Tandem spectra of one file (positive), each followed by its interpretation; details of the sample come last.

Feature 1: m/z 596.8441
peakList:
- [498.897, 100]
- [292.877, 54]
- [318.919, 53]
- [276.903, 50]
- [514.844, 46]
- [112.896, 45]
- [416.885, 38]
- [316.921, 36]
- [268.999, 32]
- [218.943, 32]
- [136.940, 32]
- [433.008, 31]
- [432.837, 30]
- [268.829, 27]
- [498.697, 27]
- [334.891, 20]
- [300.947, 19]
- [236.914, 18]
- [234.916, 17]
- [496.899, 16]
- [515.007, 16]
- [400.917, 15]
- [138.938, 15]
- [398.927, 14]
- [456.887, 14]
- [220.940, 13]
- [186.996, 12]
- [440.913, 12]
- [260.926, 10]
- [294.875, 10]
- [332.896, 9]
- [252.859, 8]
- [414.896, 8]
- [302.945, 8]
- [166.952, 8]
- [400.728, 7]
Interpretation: Likely inorganic or metal-containing ion. tR 0.4 min.

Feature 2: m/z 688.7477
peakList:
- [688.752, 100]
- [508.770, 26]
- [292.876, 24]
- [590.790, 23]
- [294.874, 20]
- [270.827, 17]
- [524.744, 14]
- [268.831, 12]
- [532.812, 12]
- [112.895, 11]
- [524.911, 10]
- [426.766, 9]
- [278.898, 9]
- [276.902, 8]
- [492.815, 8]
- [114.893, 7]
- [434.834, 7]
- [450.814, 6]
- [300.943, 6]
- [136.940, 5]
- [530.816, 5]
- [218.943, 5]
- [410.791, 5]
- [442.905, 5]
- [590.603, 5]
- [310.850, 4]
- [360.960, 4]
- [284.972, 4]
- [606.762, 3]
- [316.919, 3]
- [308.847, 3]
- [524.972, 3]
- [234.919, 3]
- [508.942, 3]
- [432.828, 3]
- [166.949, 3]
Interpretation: Likely inorganic or metal-containing ion. tR 0.4 min.

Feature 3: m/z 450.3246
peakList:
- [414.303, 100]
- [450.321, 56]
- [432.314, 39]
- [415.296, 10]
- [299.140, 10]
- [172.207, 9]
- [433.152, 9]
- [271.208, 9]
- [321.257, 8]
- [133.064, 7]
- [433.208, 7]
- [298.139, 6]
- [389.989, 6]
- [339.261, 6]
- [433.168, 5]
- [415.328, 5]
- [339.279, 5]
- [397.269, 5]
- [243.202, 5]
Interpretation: Likely formula C26H43NO5 ([M+H]+, ion C26H44NO5+). tR 0.5 min.
Ranked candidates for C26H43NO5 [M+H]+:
- glycodeoxycholic acid, CC(CCC(=O)NCC(=O)O)C1CCC2C3CCC4CC(O)CCC4(C)C3CC(O)C12C 0.30
- Glycohyodeoxycholic acid, CC(CCC(=O)NCC(=O)O)C1CCC2C3CC(O)C4CC(O)CCC4(C)C3CCC12C 0.16
- CC(CCC(=O)NCC(=O)O)C1CCC2C3C(O)CC4C(O)CCCC4(C)C3CCC12C 0.03
- something else 0.51
Fragment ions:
- 133.064: C9H9O+
- 172.207: C11H26N+
- 321.257: C24H33+
- 414.303: C26H40NO3+ loss of 2 H2O
- 450.321: C26H44NO5+ precursor

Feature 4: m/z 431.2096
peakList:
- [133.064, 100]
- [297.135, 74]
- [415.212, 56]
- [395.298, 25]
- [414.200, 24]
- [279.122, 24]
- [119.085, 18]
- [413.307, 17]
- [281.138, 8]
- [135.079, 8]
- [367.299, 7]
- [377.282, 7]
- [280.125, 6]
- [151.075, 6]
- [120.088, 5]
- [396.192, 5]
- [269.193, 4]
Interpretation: Likely formula C24H30O7 ([M+H]+, ion C24H31O7+). This scan alone may not settle the call. tR 0.7 min.
Fragment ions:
- 119.085: C9H11+
- 133.064: C9H9O+
- 135.079: C9H11O+
- 151.075: C9H11O2+
- 279.122: C15H19O5+
- 281.138: C15H21O5+
- 297.135: C15H21O6+
- 414.200: C24H30O6+•

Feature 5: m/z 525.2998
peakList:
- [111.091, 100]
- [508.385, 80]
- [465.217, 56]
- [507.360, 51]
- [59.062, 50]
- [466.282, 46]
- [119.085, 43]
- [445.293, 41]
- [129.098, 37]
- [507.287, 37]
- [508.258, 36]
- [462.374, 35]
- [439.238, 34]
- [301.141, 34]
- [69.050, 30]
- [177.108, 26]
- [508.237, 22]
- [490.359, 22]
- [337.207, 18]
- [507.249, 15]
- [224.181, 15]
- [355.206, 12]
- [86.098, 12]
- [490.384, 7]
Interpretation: Precursor loses H2O to 507.287. Fragments with one fitting formula: 119.085 C9H11+, 111.091 C6H11N2+. tR 1.1 min.

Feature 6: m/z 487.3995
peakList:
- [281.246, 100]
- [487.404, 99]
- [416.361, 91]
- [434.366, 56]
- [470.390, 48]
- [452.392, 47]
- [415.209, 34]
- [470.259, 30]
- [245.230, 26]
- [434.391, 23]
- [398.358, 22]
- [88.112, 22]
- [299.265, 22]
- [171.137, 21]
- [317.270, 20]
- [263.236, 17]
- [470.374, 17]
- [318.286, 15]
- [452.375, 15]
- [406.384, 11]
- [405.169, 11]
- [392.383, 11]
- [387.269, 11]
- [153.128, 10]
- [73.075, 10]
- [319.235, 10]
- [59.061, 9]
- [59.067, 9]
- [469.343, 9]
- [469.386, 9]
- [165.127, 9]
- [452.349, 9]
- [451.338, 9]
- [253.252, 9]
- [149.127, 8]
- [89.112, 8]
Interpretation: Fragments with one fitting formula: 149.127 C6H17N2O2+, 88.112 C5H14N+, 73.075 C3H9N2+, 59.061 C2H7N2+. tR 1.2 min.

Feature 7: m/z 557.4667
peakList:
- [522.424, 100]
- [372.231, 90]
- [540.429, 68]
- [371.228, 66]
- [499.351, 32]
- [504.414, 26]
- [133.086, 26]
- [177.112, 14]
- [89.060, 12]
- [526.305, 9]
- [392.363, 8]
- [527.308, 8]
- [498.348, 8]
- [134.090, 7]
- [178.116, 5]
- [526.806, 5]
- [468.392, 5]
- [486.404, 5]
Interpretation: Precursor loses H2O + NH3 to 522.424. Fragments with one fitting formula: 89.060 C4H9O2+. tR 1.6 min.

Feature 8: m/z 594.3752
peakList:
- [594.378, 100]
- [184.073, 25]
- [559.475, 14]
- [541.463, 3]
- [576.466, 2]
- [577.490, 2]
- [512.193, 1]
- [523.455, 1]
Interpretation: Tentatively the lipid PC 21:1;O (C29H56NO9P, [M+H]+). tR 2.1 min.
Fragment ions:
- 184.073: C5H15NO4P+
- 594.378: C29H57NO9P+ precursor

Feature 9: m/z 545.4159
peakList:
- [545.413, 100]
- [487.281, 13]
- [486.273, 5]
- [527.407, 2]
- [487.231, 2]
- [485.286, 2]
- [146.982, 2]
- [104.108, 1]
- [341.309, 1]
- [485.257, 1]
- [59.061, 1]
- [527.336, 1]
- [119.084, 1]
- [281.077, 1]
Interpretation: Fragments with one fitting formula: 104.108 C5H14NO+, 59.061 C2H7N2+. tR 2.3 min.

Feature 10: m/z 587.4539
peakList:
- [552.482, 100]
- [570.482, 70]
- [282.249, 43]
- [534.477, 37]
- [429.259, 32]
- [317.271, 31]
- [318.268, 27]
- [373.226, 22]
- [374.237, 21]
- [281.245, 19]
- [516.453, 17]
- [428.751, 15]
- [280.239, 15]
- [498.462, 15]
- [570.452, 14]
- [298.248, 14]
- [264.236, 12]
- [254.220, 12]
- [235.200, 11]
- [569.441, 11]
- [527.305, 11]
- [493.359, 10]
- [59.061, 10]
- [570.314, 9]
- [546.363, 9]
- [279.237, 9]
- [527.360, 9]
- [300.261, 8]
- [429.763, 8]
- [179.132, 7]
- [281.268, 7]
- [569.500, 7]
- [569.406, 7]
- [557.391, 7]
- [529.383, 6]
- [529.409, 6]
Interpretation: Precursor loses H2O to 569.441. Fragments with one fitting formula: 59.061 C2H7N2+. tR 2.3 min.

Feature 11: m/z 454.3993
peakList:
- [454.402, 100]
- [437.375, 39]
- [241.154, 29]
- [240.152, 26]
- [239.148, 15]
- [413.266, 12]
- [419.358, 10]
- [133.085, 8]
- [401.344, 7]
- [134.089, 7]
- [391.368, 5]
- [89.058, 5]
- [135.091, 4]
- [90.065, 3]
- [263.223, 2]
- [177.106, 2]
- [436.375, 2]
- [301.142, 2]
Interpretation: Precursor loses H2O + NH3 to 419.358. Fragments with one fitting formula: 135.091 C8H11N2+, 89.058 C4H9O2+. tR 2.6 min.

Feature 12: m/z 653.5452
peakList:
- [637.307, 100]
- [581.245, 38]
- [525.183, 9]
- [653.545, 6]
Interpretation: Tentative composition C38H73N2O6+. Another ion of the same compound would help confirm this. Some main peaks are unassigned, so the spectrum may be mixed. tR 2.6 min.

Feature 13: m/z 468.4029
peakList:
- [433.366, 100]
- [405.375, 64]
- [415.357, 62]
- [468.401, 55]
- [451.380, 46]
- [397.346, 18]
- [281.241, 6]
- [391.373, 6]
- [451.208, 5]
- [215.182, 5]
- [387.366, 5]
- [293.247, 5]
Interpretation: Formula candidates: C28H54NO4+ (score 0.69, explains 67%). Under C28H54NO4+: assigned ions: 451.380 C28H51O4+, 433.366 C28H49O3+, 415.357 C28H47O2+, 405.375 C27H49O2+, 397.346 C28H45O+, 293.247 C19H33O2+. tR 2.7 min.

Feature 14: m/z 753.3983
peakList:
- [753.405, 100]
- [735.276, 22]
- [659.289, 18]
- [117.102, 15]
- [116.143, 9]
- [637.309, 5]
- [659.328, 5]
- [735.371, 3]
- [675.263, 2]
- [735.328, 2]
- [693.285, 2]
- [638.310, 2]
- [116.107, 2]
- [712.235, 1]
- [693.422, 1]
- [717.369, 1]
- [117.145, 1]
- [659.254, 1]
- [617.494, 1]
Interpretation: Fragments with one fitting formula: 117.102 C5H13N2O+, 116.143 C7H18N+. tR 2.7 min.

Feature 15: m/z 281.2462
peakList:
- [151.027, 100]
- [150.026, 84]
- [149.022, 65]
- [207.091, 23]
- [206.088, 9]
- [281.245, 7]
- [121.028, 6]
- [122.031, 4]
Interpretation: Tentative composition C18H33O2+. This spectrum alone may not be enough to confirm it. Some main peaks are unassigned, so the spectrum may be mixed. tR 3.0 min.

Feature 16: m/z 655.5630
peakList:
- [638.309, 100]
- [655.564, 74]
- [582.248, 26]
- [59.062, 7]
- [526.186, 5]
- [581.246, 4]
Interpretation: Tentative composition C38H75N2O6+. Another ion of the same compound would help confirm this. Some main peaks are unassigned, so the spectrum may be mixed. tR 3.0 min.

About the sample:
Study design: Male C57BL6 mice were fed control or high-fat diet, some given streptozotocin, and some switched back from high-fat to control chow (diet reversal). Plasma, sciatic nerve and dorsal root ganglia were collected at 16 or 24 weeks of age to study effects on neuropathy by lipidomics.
Run details: run type: pooled QC
Study: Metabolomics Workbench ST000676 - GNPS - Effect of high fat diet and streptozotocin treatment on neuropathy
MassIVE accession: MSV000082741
